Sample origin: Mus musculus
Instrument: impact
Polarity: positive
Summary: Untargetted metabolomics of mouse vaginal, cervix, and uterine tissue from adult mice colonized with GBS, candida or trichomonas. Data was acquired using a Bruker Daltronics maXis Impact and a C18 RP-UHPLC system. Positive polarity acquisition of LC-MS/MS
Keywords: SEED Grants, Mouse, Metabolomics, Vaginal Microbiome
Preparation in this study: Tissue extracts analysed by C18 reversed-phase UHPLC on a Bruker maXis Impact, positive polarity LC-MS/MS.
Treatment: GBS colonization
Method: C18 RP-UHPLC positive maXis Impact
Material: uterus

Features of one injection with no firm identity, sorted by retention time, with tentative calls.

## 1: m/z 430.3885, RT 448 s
over 40%: 311.2939 [C20H39O2+]
10 to 40%: 85.0294; 312.2973
up to 10%: 428.3732; 430.3887 [C25H52NO4+ precursor]
-> Best ion formula, uncertain: C25H52NO4+. Confidence 0.87.
Ranked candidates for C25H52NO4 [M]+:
  bis(2-hydroxyethyl)-methyl-(2-octadecanoyloxyethyl)azanium, CCCCCCCCCCCCCCCCCC(=O)OCC[N+](C)(CCO)CCO (0.45)
  not listed (0.55)

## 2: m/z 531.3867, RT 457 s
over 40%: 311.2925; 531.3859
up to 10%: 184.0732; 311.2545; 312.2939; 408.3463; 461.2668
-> Best ion formula, uncertain: C27H56NaO8+. Another ion of the same compound would help confirm this.

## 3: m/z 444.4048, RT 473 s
over 40%: 311.2938 [C20H39O2+]
10 to 40%: 312.2965; 444.4044 [C26H54NO4+ precursor]
up to 10%: 184.0716; 313.3032
-> Best ion formula, uncertain: C26H54NO4+. Confidence 0.68.
Ranked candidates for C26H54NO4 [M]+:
  CCCCCCCCCCCCCCCCCC(=O)OCC[N+](C)(C)CCOCCO (in silico) (0.11)
  not listed (0.89)

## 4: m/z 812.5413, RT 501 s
over 40%: 184.0725
10 to 40%: 629.4765; 630.4796; 753.4692 [C39H71NaO10P+]; 754.4719; 812.5425 [C42H80NNaO10P+ precursor]
up to 10%: 146.9816 [C2H5NaO4P+]; 185.0761; 631.4828; 755.4780
-> Best ion formula, uncertain: C42H80NNaO10P+. Likely class: Glycerophospholipids. Confidence 0.62.

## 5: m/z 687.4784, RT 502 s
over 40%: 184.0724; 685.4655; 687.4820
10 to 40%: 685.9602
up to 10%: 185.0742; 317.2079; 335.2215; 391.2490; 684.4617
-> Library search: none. Candidate ion formulas, none certain: C39H68NaO8+ (73% of fragment height).

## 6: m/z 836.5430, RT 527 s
over 40%: 184.0726
10 to 40%: 653.4770; 654.4785; 776.5966; 777.4679 [C43H70O10P+]; 778.4697; 779.4855 [C43H72O10P+]; 836.5405 [C46H79NO10P+ precursor]
up to 10%: 86.0977; 146.9808; 185.0752; 226.9512; 651.5303; 652.6024 [C44H78NO2+]; 655.4918; 657.5094; 777.5929; 834.5822
-> Tentatively CCCc1oc(CCCCCCCCC(=O)OCC(COP(=O)([O-])OCC[N+](C)(C)C)OC(=O)CCCC=CCC=CCC=CCC=CCCCCCO)c(C)c1C or a related isomer (C46H78NO10P, [M+H]+). Likely class: Glycerophospholipids. This scan alone may not settle the call. Confidence 0.51.

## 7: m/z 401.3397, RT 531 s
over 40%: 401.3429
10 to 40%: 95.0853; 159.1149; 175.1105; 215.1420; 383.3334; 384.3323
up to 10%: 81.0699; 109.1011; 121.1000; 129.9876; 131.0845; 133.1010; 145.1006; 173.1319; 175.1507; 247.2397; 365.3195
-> The ion is C27H45O2+. This scan alone may not settle the call.

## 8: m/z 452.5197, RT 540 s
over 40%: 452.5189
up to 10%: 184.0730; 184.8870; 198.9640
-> Likely inorganic or metal-containing ion. This scan alone may not settle the call. Confidence 0.78.
